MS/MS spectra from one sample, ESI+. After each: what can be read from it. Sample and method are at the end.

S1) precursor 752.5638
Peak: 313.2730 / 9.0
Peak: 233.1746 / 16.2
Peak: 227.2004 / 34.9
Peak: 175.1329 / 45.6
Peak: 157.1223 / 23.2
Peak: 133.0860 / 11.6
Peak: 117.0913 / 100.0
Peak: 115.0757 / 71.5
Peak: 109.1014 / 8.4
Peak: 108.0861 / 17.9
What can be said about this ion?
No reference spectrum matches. Formula: undetermined. Small ions: 117.0913 C6H13O2+, 115.0757 C6H11O2+, 109.1014 C8H13+. Elutes at 50.3 min.

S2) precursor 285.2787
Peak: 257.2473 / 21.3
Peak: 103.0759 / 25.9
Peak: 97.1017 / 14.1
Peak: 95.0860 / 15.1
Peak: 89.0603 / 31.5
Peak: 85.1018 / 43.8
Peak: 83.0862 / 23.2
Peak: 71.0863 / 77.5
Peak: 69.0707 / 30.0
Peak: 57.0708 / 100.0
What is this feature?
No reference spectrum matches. Formula: undetermined. Small ions: 103.0759 C5H11O2+, 97.1017 C7H13+, 89.0603 C4H9O2+, 85.1018 C6H13+, 83.0862 C6H11+, 71.0863 C5H11+, 69.0707 C5H9+, 57.0708 C4H9+. Elutes at 50.0 min.

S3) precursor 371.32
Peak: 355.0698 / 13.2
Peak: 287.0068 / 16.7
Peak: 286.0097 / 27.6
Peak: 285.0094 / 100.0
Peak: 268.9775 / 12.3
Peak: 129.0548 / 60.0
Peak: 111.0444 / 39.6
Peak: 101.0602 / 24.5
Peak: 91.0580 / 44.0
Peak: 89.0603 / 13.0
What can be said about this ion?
Reads as siloxane background ion. (p = 0.95). Elutes at 50.1 min.

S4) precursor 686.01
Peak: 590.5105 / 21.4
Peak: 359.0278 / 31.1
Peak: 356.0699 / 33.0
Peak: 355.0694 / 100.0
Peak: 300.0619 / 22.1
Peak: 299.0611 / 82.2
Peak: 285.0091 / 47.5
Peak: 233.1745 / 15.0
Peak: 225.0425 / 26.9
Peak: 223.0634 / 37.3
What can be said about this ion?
Reads as siloxane background ion. (p = 0.95). Elutes at 50.3 min.

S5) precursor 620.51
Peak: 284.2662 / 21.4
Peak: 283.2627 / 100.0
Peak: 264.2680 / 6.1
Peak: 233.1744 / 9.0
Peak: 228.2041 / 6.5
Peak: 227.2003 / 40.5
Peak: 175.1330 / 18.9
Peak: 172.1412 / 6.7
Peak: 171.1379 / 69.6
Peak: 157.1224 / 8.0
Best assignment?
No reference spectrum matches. Formula: undetermined. Elutes at 50.3 min.

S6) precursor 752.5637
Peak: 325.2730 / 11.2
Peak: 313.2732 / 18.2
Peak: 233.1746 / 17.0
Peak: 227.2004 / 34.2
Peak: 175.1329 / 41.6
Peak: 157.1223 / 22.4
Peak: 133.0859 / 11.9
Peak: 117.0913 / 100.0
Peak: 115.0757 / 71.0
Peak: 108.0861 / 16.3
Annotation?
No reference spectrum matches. Formula: undetermined. Small ions: 117.0913 C6H13O2+, 115.0757 C6H11O2+. Elutes at 50.1 min.

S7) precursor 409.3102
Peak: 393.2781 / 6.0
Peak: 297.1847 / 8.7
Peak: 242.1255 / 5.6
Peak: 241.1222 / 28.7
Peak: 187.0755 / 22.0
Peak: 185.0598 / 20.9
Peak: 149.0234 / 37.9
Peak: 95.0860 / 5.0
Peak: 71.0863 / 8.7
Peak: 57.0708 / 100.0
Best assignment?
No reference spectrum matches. Formula: undetermined. Small ions: 95.0860 C7H11+, 71.0863 C5H11+, 57.0708 C4H9+. Elutes at 50.6 min.

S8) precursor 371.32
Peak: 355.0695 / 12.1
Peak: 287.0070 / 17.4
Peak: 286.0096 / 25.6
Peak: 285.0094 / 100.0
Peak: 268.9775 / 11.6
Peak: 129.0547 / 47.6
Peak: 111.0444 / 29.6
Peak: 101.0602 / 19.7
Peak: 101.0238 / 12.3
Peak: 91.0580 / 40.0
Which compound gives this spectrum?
Reads as siloxane background ion. (p = 0.95). Elutes at 50.5 min.

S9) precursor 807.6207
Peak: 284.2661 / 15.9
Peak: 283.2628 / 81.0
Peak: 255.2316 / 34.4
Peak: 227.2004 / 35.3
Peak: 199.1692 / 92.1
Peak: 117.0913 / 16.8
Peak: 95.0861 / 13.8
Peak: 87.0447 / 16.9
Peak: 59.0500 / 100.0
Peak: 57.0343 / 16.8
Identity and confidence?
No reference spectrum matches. Formula: undetermined. Small ions: 117.0913 C6H13O2+, 95.0861 C7H11+, 87.0447 C4H7O2+, 59.0500 C3H7O+, 57.0343 C3H5O+. Elutes at 50.4 min.

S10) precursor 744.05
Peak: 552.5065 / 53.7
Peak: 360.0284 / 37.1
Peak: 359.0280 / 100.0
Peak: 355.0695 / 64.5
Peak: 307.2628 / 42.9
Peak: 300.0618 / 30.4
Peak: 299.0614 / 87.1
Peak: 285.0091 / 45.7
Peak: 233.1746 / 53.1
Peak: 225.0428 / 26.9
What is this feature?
Reads as siloxane background ion. (p = 0.95). Elutes at 50.0 min.

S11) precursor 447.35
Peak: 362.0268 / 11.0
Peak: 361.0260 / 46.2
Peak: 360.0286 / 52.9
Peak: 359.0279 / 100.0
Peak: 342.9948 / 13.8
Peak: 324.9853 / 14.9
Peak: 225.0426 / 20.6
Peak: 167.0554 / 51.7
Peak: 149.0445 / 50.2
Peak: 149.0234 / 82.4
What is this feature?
Reads as siloxane background ion. (p = 0.95). Elutes at 50.2 min.

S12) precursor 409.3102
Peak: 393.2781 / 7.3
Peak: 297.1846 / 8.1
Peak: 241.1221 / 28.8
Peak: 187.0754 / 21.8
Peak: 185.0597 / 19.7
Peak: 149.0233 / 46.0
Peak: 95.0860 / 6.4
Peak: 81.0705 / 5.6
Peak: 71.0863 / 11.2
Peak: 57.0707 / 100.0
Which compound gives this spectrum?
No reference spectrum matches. Formula: undetermined. Small ions: 95.0860 C7H11+, 81.0705 C6H9+, 71.0863 C5H11+, 57.0707 C4H9+. Elutes at 50.4 min.

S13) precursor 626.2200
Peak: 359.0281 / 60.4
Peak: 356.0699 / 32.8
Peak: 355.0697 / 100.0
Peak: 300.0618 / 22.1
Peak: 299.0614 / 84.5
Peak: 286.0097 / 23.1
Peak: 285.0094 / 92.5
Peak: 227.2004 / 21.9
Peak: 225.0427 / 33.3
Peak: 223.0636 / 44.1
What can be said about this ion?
Reads as siloxane background ion. (p = 0.95). Elutes at 50.3 min.

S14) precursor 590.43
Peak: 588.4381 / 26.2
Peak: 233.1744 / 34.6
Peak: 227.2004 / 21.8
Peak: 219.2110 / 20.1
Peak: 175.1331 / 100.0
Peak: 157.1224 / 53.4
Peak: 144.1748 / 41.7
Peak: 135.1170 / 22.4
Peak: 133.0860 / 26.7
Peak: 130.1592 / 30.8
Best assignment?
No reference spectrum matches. Formula: undetermined. Small ions: 144.1748 C9H22N+, 135.1170 C10H15+, 130.1592 C8H20N+. Elutes at 50.5 min.

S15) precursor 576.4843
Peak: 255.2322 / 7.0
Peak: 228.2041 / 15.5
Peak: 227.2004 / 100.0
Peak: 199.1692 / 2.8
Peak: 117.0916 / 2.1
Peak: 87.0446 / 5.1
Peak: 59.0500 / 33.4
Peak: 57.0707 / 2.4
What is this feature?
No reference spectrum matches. Formula: undetermined. Small ions: 87.0446 C4H7O2+, 59.0500 C3H7O+. Elutes at 50.3 min.

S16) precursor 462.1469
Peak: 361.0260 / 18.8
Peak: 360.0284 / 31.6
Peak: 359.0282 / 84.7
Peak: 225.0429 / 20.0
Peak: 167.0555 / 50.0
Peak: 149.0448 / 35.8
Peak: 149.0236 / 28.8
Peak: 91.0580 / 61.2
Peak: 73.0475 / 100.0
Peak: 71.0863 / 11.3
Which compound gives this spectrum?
Reads as siloxane background ion. (p = 0.95). Elutes at 50.6 min.

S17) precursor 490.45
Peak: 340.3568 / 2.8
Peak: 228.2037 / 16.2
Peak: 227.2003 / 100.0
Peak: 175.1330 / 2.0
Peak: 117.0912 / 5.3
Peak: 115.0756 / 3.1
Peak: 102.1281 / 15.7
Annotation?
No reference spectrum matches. Formula: undetermined. Small ions: 117.0912 C6H13O2+, 102.1281 C6H16N+. Elutes at 50.2 min.

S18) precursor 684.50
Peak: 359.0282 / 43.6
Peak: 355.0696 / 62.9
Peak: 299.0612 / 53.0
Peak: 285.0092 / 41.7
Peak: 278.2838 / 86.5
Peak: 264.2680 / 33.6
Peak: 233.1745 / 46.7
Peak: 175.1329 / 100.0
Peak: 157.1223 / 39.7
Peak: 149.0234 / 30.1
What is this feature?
Reads as siloxane background ion. (p = 0.95). Elutes at 50.6 min.

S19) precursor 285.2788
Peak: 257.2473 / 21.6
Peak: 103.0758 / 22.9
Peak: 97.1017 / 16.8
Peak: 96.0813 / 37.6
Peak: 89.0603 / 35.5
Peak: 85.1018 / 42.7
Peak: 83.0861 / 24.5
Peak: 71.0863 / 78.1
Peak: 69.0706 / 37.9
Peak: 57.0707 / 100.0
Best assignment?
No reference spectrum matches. Formula: undetermined. Small ions: 103.0758 C5H11O2+, 97.1017 C7H13+, 89.0603 C4H9O2+, 85.1018 C6H13+, 83.0861 C6H11+, 71.0863 C5H11+, 69.0706 C5H9+, 57.0707 C4H9+. Elutes at 50.4 min.

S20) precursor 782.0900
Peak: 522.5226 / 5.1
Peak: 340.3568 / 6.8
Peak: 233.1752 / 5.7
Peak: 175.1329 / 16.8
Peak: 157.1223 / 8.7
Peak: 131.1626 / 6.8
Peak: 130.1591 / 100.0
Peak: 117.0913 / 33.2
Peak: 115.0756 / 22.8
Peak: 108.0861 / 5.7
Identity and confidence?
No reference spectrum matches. Formula: undetermined. Small ions: 130.1591 C8H20N+, 117.0913 C6H13O2+, 115.0756 C6H11O2+. Elutes at 50.2 min.

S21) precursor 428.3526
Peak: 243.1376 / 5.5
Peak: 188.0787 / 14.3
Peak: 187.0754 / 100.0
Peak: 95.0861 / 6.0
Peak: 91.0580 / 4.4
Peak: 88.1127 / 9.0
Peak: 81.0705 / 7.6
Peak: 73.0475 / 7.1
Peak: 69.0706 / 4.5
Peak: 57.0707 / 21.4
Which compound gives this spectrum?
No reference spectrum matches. Formula: undetermined. Small ions: 95.0861 C7H11+, 88.1127 C5H14N+, 81.0705 C6H9+, 57.0707 C4H9+. Elutes at 50.3 min.

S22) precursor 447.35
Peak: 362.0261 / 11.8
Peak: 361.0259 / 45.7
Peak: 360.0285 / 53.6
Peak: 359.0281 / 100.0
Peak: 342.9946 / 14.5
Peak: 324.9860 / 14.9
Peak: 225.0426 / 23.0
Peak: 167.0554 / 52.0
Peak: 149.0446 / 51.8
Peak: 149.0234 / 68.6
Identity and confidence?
Reads as siloxane background ion. (p = 0.95). Elutes at 50.4 min.

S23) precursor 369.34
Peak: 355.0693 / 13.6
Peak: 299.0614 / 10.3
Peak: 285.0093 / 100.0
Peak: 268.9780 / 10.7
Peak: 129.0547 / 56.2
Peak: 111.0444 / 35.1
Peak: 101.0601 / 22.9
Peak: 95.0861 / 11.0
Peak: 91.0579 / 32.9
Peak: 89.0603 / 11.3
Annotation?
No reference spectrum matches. Formula: undetermined. Small ions: 111.0444 C6H7O2+, 101.0601 C5H9O2+, 95.0861 C7H11+, 89.0603 C4H9O2+. Elutes at 50.1 min.

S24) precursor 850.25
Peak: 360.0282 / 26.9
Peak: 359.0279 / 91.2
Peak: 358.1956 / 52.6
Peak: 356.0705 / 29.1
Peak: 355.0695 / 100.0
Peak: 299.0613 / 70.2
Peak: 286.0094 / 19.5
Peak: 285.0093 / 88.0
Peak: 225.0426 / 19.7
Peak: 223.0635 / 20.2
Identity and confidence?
Reads as siloxane background ion. (p = 0.95). Elutes at 50.2 min.

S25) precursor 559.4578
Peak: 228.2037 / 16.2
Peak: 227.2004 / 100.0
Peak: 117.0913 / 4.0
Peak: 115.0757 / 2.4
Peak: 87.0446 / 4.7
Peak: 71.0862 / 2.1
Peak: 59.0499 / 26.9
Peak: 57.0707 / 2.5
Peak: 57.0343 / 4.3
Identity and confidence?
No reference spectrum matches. Formula: undetermined. Small ions: 59.0499 C3H7O+. Elutes at 50.2 min.

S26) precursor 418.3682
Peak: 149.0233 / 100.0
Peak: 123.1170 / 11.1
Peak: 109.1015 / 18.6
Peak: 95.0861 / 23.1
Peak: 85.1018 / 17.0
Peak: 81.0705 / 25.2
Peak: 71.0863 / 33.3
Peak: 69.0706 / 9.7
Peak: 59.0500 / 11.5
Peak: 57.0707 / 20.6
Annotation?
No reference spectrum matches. Formula: undetermined. Small ions: 123.1170 C9H15+, 109.1015 C8H13+, 95.0861 C7H11+, 85.1018 C6H13+, 81.0705 C6H9+, 71.0863 C5H11+, 69.0706 C5H9+, 59.0500 C3H7O+, 57.0707 C4H9+. Elutes at 50.1 min.

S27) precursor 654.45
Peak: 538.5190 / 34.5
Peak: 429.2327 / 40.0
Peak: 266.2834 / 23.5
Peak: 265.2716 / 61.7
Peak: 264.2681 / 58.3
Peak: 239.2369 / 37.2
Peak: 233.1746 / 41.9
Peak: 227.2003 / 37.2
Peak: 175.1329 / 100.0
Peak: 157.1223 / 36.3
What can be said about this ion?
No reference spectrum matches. Formula: undetermined. Elutes at 50.1 min.

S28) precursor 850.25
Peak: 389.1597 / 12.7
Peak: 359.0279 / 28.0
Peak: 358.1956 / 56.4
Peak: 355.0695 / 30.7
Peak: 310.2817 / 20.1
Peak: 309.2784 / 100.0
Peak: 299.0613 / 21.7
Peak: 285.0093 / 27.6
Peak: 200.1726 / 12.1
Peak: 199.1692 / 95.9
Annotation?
Reads as siloxane background ion. (p = 0.95). Elutes at 50.4 min.

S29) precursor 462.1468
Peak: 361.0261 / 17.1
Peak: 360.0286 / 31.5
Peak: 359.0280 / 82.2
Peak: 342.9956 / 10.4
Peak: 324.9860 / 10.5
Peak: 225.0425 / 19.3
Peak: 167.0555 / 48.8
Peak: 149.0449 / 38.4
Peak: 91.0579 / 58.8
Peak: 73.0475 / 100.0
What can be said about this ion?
Reads as siloxane background ion. (p = 0.95). Elutes at 50.2 min.

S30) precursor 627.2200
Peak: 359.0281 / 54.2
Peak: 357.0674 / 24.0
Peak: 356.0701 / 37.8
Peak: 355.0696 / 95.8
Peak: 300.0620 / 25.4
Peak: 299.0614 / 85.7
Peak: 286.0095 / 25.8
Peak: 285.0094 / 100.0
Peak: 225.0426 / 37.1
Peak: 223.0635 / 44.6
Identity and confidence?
Reads as siloxane background ion. (p = 0.95). Elutes at 50.5 min.

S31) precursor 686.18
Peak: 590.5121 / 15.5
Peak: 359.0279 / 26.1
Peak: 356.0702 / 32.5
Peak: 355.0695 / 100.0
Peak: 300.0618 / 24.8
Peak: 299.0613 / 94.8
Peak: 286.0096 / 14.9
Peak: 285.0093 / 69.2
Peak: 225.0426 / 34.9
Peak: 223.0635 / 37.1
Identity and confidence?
Reads as siloxane background ion. (p = 0.95). Elutes at 50.1 min.

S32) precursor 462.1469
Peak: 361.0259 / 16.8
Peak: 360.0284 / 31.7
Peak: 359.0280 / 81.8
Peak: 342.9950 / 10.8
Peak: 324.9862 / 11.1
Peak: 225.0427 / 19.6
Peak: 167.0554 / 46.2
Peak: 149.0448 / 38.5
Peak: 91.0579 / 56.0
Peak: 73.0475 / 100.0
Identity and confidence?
Reads as siloxane background ion. (p = 0.95). Elutes at 50.4 min.

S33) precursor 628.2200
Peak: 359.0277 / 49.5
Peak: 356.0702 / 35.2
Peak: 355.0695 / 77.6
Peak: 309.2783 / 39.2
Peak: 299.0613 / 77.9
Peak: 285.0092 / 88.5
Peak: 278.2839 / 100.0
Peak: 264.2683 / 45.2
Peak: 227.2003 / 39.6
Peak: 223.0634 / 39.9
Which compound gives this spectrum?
Reads as siloxane background ion. (p = 0.95). Elutes at 50.2 min.

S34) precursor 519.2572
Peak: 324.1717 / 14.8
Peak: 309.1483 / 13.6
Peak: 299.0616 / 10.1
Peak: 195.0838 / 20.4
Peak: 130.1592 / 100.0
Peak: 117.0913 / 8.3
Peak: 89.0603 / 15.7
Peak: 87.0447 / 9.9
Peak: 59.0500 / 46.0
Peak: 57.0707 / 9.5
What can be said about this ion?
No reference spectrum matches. Formula: undetermined. Small ions: 130.1592 C8H20N+, 117.0913 C6H13O2+, 89.0603 C4H9O2+, 87.0447 C4H7O2+, 59.0500 C3H7O+, 57.0707 C4H9+. Elutes at 50.2 min.

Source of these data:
Source: Theonella swinhoei
Mass spectrometer: Q Exactive
Preparation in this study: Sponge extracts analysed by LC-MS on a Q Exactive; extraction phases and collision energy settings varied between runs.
Study: Theonella swinhoei (white chemotype)
